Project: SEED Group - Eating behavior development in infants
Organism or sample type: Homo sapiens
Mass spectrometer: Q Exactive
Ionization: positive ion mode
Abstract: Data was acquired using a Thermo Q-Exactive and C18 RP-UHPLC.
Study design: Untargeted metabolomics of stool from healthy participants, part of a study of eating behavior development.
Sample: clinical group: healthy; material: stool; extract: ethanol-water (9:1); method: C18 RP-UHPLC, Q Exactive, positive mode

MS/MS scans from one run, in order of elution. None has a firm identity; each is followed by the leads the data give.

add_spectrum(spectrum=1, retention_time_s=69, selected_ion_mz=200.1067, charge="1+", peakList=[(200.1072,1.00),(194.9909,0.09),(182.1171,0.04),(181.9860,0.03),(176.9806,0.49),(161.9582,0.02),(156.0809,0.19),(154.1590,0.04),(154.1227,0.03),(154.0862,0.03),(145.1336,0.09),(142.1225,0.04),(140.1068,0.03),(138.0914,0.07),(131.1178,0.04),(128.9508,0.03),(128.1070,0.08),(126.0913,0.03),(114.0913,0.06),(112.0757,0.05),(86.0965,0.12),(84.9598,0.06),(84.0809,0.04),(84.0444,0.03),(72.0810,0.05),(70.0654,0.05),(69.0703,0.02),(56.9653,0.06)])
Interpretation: Tentative composition C13H14NO+. A better scan would help confirm this.

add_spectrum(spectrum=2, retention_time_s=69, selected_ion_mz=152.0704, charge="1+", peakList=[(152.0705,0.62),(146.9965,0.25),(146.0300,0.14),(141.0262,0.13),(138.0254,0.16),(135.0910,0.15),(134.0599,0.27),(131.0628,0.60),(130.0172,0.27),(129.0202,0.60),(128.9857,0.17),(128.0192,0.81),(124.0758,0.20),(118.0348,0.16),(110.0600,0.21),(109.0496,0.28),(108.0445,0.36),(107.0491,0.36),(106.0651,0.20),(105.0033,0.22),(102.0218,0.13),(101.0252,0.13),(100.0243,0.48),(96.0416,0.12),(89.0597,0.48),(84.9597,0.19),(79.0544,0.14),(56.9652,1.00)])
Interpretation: Likely formula C8H9NO2 ([M+H]+, ion C8H10NO2+). Much of the strong signal is not assigned to this ion.

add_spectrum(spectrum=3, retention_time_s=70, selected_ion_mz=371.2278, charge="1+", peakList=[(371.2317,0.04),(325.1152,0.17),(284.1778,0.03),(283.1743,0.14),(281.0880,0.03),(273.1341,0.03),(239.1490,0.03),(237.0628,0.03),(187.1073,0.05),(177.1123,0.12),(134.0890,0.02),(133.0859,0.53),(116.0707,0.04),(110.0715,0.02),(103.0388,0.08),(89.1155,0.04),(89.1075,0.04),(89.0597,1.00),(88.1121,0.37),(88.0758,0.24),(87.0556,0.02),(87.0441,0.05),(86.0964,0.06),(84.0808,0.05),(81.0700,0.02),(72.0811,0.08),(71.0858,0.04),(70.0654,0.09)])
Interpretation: [M+H]+ of C16H34O9, probably Octaethylene glycol, OCCOCCOCCOCCOCCOCCOCCOCCO. Estimated probability 0.82.
Ranked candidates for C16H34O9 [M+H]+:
- 0.82 Octaethylene glycol, OCCOCCOCCOCCOCCOCCOCCOCCO
- 0.18 not listed
Peak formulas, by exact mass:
- m/z 371.2317 C16H35O9+ precursor
- m/z 283.1743 C12H27O7+ (*OCCOCCOCCOCCOCCOCCO)
- m/z 177.1123 C8H17O4+ (*CCOCCOCCOCCO)
- m/z 103.0388 C4H7O3+
- m/z 89.0597 C4H9O2+ (*CCOCCO)
- m/z 87.0441 C4H7O2+

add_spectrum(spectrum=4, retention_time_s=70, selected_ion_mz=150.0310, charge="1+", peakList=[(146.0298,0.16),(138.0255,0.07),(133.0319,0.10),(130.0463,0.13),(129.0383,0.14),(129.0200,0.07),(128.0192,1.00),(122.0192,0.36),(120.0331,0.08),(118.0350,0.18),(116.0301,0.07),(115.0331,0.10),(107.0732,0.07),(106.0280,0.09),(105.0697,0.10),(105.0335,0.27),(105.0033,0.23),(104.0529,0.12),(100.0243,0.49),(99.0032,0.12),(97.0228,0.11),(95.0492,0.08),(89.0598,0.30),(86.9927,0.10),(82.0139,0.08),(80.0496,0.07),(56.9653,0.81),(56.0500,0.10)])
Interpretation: Low-mass fragments fit 89.0598 C4H9O2+, 56.0500 C3H6N+.

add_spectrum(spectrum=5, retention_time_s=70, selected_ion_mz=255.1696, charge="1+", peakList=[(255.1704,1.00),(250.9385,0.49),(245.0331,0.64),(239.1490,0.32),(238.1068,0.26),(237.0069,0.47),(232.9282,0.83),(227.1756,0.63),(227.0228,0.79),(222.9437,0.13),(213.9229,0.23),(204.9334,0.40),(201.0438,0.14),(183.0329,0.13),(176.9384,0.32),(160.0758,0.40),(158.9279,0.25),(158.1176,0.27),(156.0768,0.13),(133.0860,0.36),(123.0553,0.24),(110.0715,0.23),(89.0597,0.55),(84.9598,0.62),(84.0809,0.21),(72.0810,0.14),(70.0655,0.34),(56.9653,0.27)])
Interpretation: Tentative composition C13H23N2O3+. The call may need more than this one scan. Much of the strong signal is not assigned to this ion.

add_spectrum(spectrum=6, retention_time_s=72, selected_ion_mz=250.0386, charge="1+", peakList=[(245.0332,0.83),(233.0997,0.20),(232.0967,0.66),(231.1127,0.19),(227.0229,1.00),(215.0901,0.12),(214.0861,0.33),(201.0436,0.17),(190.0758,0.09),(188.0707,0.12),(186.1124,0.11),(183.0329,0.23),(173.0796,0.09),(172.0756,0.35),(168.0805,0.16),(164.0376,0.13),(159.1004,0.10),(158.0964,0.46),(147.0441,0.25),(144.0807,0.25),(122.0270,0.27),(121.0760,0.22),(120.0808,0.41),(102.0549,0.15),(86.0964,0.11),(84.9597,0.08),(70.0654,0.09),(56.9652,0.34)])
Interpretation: Precursor loses C3H2O3 to 164.0376. Low-mass fragments fit 102.0549 C4H8NO2+, 70.0654 C4H8N+.

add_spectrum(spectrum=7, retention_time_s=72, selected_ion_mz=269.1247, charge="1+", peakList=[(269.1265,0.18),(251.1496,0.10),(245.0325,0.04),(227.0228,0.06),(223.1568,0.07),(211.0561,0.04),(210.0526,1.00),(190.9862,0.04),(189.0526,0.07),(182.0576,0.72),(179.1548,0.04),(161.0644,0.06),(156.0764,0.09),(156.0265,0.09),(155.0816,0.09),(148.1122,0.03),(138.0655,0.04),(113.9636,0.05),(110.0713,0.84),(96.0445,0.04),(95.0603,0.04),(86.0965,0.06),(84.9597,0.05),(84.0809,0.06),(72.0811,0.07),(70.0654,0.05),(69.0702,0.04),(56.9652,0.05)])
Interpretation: Low-mass fragments fit 156.0764 C6H10N3O2+, 155.0816 C7H11N2O2+, 110.0713 C5H8N3+, 86.0965 C5H12N+, 84.0809 C5H10N+, 72.0811 C4H10N+.

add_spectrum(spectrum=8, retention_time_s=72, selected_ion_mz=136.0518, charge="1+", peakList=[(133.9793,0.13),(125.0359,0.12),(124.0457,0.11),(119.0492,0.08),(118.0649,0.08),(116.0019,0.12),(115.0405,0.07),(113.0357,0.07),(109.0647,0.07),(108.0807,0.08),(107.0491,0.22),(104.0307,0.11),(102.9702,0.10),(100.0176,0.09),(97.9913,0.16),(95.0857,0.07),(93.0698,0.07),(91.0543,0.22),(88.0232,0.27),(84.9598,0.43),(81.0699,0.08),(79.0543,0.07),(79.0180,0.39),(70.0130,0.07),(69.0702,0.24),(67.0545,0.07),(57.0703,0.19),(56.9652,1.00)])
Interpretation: Low-mass fragments fit 107.0491 C7H7O+, 91.0543 C7H7+, 79.0543 C6H7+, 79.0180 C5H3O+, 69.0702 C5H9+, 67.0545 C5H7+, 57.0703 C4H9+.

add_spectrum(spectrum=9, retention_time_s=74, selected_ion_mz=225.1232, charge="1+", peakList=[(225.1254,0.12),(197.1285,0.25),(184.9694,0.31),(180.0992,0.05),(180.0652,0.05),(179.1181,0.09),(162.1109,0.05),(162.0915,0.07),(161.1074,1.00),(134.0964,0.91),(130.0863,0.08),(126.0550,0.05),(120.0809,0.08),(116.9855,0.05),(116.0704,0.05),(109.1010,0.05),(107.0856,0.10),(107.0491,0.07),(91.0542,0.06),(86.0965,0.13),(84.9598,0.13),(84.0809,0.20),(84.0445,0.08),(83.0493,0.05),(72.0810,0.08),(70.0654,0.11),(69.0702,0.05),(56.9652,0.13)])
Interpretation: Likely formula C11H16N2O3 ([M+H]+, ion C11H17N2O3+). Estimated probability 0.84.
Ranked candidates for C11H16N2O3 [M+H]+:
- 0.52 2-amino-6-(2-formylpyrrol-1-yl)hexanoic acid, NC(CCCCn1cccc1C=O)C(=O)O
- 0.48 not listed
Peak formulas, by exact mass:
- m/z 225.1254 C11H17N2O3+ precursor
- m/z 197.1285 C10H17N2O2+ (loss of CO)
- m/z 180.0652 C9H10NO3+ (loss of C2H7N)
- m/z 179.1181 C10H15N2O+ (loss of CH2O2)
- m/z 162.0915 C10H12NO+ (loss of CH5NO2)
- m/z 161.1074 C10H13N2+ (loss of CH2O2 + H2O)
- m/z 134.0964 C9H12N+ (loss of C2H5NO3)
- m/z 130.0863 C6H12NO2+ (loss of C5H5NO)
- m/z 126.0550 C6H8NO2+ (loss of C5H9NO)
- m/z 120.0809 C8H10N+
- m/z 116.0704 C5H10NO2+
- m/z 109.1010 C8H13+
- m/z 107.0856 C8H11+
- m/z 107.0491 C7H7O+
- m/z 91.0542 C7H7+
- m/z 86.0965 C5H12N+
- m/z 84.0809 C5H10N+
- m/z 84.0445 C4H6NO+
- m/z 83.0493 C5H7O+
- m/z 72.0810 C4H10N+
- m/z 70.0654 C4H8N+
- m/z 69.0702 C5H9+

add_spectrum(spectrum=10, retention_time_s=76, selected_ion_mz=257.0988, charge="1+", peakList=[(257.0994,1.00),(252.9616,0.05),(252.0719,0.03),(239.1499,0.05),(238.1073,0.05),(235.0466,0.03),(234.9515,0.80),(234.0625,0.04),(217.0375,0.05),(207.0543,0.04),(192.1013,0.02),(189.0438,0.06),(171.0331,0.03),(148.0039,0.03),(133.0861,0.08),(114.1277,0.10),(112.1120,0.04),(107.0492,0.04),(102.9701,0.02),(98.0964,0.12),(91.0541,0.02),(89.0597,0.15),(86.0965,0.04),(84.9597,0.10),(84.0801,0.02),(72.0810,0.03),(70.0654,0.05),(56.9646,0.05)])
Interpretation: Tentative composition C10H18NaO6+. This ion alone may not settle the call.

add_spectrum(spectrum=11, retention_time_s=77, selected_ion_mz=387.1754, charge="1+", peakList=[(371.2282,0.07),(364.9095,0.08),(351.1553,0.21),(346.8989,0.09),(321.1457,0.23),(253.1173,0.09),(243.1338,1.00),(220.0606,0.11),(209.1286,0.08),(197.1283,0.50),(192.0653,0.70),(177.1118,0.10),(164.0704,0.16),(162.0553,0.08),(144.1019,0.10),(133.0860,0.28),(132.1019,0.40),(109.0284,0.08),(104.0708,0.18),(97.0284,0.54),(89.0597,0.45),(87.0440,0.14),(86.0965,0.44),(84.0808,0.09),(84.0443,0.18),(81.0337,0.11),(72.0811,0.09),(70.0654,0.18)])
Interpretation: Tentative composition C17H27N2O8+. Estimated probability 0.64.
Peak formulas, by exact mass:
- m/z 351.1553 C17H23N2O6+ (loss of 2 H2O)
- m/z 321.1457 C16H21N2O5+ (loss of CH6O3)
- m/z 253.1173 C12H17N2O4+
- m/z 243.1338 C11H19N2O4+
- m/z 209.1286 C11H17N2O2+
- m/z 197.1283 C10H17N2O2+
- m/z 192.0653 C10H10NO3+
- m/z 177.1118 C8H17O4+
- m/z 164.0704 C9H10NO2+
- m/z 162.0553 C9H8NO2+
- m/z 144.1019 C7H14NO2+
- m/z 132.1019 C6H14NO2+
- m/z 109.0284 C6H5O2+
- m/z 104.0708 C4H10NO2+
- m/z 97.0284 C5H5O2+
- m/z 89.0597 C4H9O2+
- m/z 87.0440 C4H7O2+
- m/z 86.0965 C5H12N+
- m/z 84.0808 C5H10N+
- m/z 84.0443 C4H6NO+
- m/z 81.0337 C5H5O+
- m/z 72.0811 C4H10N+
- m/z 70.0654 C4H8N+

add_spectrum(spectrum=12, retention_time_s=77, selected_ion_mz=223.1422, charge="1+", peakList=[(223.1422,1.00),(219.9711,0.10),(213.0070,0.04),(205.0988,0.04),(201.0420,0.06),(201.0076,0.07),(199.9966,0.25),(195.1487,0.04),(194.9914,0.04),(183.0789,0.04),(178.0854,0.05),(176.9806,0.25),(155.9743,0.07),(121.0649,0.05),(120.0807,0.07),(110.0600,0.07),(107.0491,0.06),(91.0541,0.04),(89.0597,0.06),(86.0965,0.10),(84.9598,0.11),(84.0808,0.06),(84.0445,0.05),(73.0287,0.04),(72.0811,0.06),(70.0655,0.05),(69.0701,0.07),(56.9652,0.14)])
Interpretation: Tentative composition C10H20N2NaO2+. This ion alone may not settle the call.

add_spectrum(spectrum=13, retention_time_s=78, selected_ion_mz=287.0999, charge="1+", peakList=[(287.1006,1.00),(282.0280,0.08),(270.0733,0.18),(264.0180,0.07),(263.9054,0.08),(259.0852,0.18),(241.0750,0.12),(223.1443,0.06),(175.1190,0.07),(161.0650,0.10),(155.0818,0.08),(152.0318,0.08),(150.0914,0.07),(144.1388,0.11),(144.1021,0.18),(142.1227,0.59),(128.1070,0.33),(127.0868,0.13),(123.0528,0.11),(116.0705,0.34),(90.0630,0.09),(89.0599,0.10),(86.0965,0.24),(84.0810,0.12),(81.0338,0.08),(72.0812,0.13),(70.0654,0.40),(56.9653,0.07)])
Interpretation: Tentative composition C13H16N2NaO4+. Estimated probability 0.66.
Peak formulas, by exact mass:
- m/z 287.1006 C13H16N2NaO4+ precursor
- m/z 270.0733 C13H13NNaO4+ (loss of NH3)
- m/z 155.0818 C7H11N2O2+
- m/z 152.0318 C5H7NNaO3+
- m/z 150.0914 C9H12NO+
- m/z 144.1021 C7H14NO2+
- m/z 128.1070 C7H14NO+
- m/z 127.0868 C6H11N2O+
- m/z 123.0528 C4H8N2NaO+
- m/z 116.0705 C5H10NO2+
- m/z 89.0599 C4H9O2+
- m/z 86.0965 C5H12N+
- m/z 84.0810 C5H10N+
- m/z 81.0338 C5H5O+
- m/z 72.0812 C4H10N+
- m/z 70.0654 C4H8N+

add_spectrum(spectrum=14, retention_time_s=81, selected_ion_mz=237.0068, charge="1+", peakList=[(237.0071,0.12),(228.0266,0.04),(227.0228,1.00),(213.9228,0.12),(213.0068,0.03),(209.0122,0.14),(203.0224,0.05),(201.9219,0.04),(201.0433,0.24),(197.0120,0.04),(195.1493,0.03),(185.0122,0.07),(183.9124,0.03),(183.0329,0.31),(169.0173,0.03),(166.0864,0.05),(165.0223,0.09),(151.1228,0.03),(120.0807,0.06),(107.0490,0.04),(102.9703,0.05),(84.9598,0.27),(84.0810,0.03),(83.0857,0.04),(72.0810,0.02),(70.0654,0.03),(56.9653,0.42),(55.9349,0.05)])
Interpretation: Likely calcium adduct ion: CaC9H9O5+. Estimated probability 0.50.

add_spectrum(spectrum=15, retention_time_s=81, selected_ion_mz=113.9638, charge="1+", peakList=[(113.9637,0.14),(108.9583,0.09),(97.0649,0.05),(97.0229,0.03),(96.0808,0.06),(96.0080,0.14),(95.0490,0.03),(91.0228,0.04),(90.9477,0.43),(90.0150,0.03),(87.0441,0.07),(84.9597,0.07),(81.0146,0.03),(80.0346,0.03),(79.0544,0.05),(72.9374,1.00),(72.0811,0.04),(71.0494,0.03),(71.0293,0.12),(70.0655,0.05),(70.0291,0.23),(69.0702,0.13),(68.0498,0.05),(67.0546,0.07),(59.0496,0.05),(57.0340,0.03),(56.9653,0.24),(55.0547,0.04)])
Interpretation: Likely iron adduct ion: FeC2H4NO+. Estimated probability 0.97.
